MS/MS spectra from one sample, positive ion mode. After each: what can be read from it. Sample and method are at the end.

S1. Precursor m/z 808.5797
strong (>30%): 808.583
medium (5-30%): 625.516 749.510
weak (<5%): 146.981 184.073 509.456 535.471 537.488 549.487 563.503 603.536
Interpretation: Ion formula probably C44H84NNaO8P+. Class: Glycerophospholipids. Retention 12.1 min.
Peak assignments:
146.981 = C2H5NaO4P+
537.488 = C34H65O4+
603.536 = C39H71O4+
749.510 = C41H75NaO8P+ (C3H9N lost)
808.583 = precursor

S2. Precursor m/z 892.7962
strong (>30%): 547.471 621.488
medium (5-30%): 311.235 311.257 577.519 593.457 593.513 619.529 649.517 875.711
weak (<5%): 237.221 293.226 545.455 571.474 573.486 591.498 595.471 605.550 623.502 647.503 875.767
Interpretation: Ion formula probably C55H106NO7+. Retention 9.8 min.
Peak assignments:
293.226 = C22H29+
311.235 = C22H31O+
311.257 = C19H35O3+
547.471 = C35H63O4+
577.519 = C37H69O4+
593.513 = C37H69O5+
619.529 = C39H71O5+

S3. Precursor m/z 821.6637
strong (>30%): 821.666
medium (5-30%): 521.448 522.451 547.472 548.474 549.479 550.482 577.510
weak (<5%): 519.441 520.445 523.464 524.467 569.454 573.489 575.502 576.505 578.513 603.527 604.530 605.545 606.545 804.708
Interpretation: Ion formula probably C51H90NaO6+. Retention 9.9 min.

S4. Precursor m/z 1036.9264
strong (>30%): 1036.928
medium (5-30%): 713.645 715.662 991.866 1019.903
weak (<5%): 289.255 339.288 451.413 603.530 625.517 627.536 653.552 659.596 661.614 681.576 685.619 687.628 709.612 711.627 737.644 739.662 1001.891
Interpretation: Ion formula probably C67H122NO6+. Class: Glycerolipids. Retention 11.3 min.
Peak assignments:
339.288 = C21H39O3+
451.413 = C29H55O3+
625.517 = C41H69O4+
627.536 = C41H71O4+
653.552 = C43H73O4+
659.596 = C43H79O4+
661.614 = C43H81O4+
687.628 = C45H83O4+
709.612 = C47H81O4+
711.627 = C47H83O4+
713.645 = C47H85O4+
737.644 = C49H85O4+
739.662 = C49H87O4+
991.866 = C65H115O6+ (C2H7N lost)
1001.891 = C67H117O5+ (H2O + NH3 lost)
1019.903 = C67H119O6+ (NH3 lost)
1036.928 = precursor

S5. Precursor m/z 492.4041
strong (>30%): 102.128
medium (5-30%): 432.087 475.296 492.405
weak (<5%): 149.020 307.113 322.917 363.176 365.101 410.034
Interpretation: Fragments with one fitting formula: 102.128 C6H16N+. Formula candidates: C30H54NO4+ (34% of fragment height). Retention 11.8 min.

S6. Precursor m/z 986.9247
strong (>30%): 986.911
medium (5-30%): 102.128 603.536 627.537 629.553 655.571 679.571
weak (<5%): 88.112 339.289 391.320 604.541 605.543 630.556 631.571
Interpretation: Fragments with one fitting formula: 102.128 C6H16N+, 88.112 C5H14N+. Retention 10.7 min.

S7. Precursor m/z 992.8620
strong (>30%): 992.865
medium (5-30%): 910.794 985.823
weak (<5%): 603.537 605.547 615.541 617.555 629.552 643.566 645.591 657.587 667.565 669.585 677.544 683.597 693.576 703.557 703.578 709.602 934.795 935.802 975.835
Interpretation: Ion formula probably C64H114NO6+. Retention 10.8 min.

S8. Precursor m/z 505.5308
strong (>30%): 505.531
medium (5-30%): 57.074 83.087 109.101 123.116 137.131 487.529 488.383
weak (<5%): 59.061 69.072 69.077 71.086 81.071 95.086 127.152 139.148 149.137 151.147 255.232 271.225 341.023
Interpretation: Fragments with one fitting formula: 139.148 C10H19+, 123.116 C9H15+, 109.101 C8H13+, 95.086 C7H11+, 81.071 C6H9+, 71.086 C5H11+, 59.061 C2H7N2+. Retention 9.6 min.

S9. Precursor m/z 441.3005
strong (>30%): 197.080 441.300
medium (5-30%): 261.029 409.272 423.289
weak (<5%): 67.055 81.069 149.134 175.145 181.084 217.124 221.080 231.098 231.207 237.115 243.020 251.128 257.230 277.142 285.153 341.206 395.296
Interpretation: Ion formula probably C28H41O4+. Retention 10.0 min.
Peak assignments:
67.055 = C5H7+
81.069 = C6H9+
197.080 = C10H13O4+
221.080 = C12H13O4+
251.128 = C14H19O4+ (C14H22 lost)
277.142 = C16H21O4+ (C12H20 lost)
395.296 = C27H39O2+ (CH2O2 lost)
409.272 = C27H37O3+ (CH4O lost)
423.289 = C28H39O3+ (H2O lost)
441.300 = precursor

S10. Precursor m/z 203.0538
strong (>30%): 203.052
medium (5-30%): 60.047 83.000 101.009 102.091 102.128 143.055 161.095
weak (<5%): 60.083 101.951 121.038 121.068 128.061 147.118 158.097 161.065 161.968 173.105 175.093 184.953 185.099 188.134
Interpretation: No annotation. Retention 11.7 min.

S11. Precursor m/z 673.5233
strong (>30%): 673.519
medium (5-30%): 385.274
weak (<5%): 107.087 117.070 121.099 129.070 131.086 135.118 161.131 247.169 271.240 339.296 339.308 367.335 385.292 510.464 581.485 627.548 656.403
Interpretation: Fragments with one fitting formula: 131.086 C10H11+, 129.070 C10H9+, 117.070 C9H9+. Retention 10.3 min.

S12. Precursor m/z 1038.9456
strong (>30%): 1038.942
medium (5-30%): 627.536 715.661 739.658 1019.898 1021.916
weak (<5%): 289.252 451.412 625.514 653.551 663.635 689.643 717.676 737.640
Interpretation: Composition C67H124NO6+; not identified further. Retention 11.5 min.
Peak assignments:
289.252 = C20H33O+
451.412 = C29H55O3+
627.536 = C41H71O4+
653.551 = C43H73O4+
689.643 = C45H85O4+
715.661 = C47H87O4+
717.676 = C47H89O4+
737.640 = C49H85O4+
739.658 = C49H87O4+
1021.916 = C67H121O6+ (NH3 lost)
1038.942 = precursor

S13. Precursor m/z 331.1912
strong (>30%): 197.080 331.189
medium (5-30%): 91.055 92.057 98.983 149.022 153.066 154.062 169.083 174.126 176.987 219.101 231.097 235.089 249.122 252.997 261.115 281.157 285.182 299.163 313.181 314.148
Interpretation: Composition C20H27O4+; not identified further. Retention 10.0 min.

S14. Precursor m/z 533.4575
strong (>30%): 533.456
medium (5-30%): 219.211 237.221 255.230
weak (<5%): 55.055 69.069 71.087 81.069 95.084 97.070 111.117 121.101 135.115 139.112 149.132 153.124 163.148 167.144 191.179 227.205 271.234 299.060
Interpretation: Formula candidates: C34H61O4+ (71% of fragment height). Top candidate: [M+H]+ of C34H60O4. If C34H61O4+: assigned ions: 255.230 C16H31O2+, 237.221 C16H29O+, 219.211 C16H27+, 191.179 C14H23+, 167.144 C11H19O+, 163.148 C12H19+, 149.132 C11H17+, 139.112 C9H15O+, 121.101 C9H13+, 111.117 C8H15+, 81.069 C6H9+, 69.069 C5H9+, 55.055 C4H7+. Retention 9.7 min.

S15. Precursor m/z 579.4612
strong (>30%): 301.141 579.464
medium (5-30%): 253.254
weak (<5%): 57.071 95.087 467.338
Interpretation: Formula candidates: C35H63O6+ (74% of fragment height). Retention 9.5 min.

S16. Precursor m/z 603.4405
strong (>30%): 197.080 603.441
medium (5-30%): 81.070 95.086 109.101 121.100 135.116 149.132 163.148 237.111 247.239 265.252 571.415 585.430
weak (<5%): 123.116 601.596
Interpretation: Formula candidates: C40H59O4+ (90% of fragment height). Top candidate: [M+H]+ of C40H58O4. If C40H59O4+: fragments: 585.430 C40H57O3+, 571.415 C39H55O3+, 265.252 C18H33O+, 237.111 C13H17O4+, 197.080 C10H13O4+, 163.148 C12H19+, 149.132 C11H17+, 135.116 C10H15+, 123.116 C9H15+, 121.100 C9H13+, 109.101 C8H13+, 95.086 C7H11+, 81.070 C6H9+. Retention 10.0 min.

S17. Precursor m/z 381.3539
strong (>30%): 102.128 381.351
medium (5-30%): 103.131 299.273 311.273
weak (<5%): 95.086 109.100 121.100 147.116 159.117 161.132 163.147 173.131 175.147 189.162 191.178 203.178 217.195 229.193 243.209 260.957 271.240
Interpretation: Fragments with one fitting formula: 161.132 C12H17+, 147.116 C11H15+, 121.100 C9H13+, 109.100 C8H13+, 102.128 C6H16N+, 95.086 C7H11+. Retention 12.2 min.

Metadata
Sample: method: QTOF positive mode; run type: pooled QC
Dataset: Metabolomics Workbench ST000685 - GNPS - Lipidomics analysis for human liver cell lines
Tags: Metabolomics Workbench, ST000685, MS analysis
